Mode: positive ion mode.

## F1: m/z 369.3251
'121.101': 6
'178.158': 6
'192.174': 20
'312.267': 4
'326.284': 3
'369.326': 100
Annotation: Ion C25H41N2+, likely [M+H]+ of C25H40N2; structure open. Confidence 0.74. Elutes at 6.6 min.
Assigned peaks: m/z 369.326 C25H41N2+ precursor; m/z 326.284 C23H36N+ (loss of C2H5N); m/z 312.267 C22H34N+ (loss of C3H7N); m/z 192.174 C13H22N+; m/z 178.158 C12H20N+
Ranked candidates for C25H40N2 [M+H]+: 1,4-bis(2-adamantyl)-1,4-diazepane, C1CN(C2C3CC4CC(C3)CC2C4)CCN(C2C3CC4CC(C3)CC2C4)C1 (30%); CCC12CCC(CC1=NC1CC1N=C1CC3CCC1(CC)C3(C)C)C2(C)C (18%); 1,3-bis(1-tricyclo[5.3.1.03,9]undecanyl)imidazolidine, C1CC2CC3CC(N4CCN(C56CC7CCCC(C5)C(C7)C6)C4)(C2)CC3C1 (14%); CC1(C)C2C=C(CN3CCCN(CC4=CCC5CC4C5(C)C)CC3)CC1C2 (8%); none of these (30%)

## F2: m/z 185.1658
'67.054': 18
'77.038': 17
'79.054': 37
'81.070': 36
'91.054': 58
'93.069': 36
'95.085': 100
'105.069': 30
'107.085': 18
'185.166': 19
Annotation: By mass alone: 95.085 C7H11+, 81.070 C6H9+, 67.054 C5H7+. Ranked ion formulas (unconfirmed): C10H21N2O+, score 0.43. Elutes at 6.6 min.

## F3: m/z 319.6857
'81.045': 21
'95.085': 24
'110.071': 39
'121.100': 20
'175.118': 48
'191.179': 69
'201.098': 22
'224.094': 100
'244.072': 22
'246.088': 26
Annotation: By mass alone: 81.045 C4H5N2+. Elutes at 7.4 min.

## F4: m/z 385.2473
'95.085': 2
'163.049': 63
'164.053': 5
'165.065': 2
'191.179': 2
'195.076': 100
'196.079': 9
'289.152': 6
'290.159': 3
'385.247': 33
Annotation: Ranked ion formulas (unconfirmed): C23H33N2O3+, score 0.62. Top candidate: [M+H]+ of C23H32N2O3. Under C23H33N2O3+: main product ions: 289.152 C16H21N2O3+, 195.076 C9H11N2O3+, 163.049 C8H7N2O2+. Elutes at 7.5 min.

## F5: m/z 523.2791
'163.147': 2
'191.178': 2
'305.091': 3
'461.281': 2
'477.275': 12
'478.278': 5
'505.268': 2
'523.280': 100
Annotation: Neutral losses: H2O to 505.268, CH2O2 to 477.275. Ranked ion formulas (unconfirmed): C30H39N2O6+, score 0.87. Top candidate: [M+H]+ of C30H38N2O6. Under C30H39N2O6+: fragments: 505.268 C30H37N2O5+, 477.275 C29H37N2O4+, 461.281 C29H37N2O3+, 305.091 C18H13N2O3+, 163.147 C12H19+. Elutes at 7.5 min.

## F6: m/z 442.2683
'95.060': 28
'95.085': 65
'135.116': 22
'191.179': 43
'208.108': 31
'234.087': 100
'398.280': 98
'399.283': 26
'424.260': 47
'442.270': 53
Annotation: Ion C25H36N3O4+, likely [M+H]+ of C25H35N3O4; structure open. Confidence 0.73. Elutes at 7.6 min.
Assigned peaks: m/z 442.270 C25H36N3O4+ precursor; m/z 424.260 C25H34N3O3+ (loss of H2O); m/z 398.280 C24H36N3O2+ (loss of CO2); m/z 234.087 C11H12N3O3+; m/z 208.108 C10H14N3O2+; m/z 95.085 C7H11+; m/z 95.060 C5H7N2+

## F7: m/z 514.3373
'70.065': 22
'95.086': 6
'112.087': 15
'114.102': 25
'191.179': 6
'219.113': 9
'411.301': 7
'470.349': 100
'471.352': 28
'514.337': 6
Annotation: Neutral losses: CO2 to 470.349. By mass alone: 95.086 C7H11+, 70.065 C4H8N+. Possible markers: 70.065 (proline immonium). Elutes at 7.8 min.

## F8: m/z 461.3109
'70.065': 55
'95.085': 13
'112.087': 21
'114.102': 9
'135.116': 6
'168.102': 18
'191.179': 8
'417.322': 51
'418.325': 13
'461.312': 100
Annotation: Neutral losses: CO2 to 417.322. By mass alone: 95.085 C7H11+, 70.065 C4H8N+. Possible markers: 70.065 (proline immonium). Elutes at 7.8 min.

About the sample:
Source: Dactylospongia (sponge)
Preparation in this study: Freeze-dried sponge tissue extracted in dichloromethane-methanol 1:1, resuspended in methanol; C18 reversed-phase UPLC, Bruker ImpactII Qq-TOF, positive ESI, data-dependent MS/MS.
Sample metadata: setting: Solomon Islands; extract: dichloromethane-methanol (1:1); method: C18 reversed phase, positive ESI, Bruker ImpactII Qq-TOF; material: frozen sponge tissue
Study: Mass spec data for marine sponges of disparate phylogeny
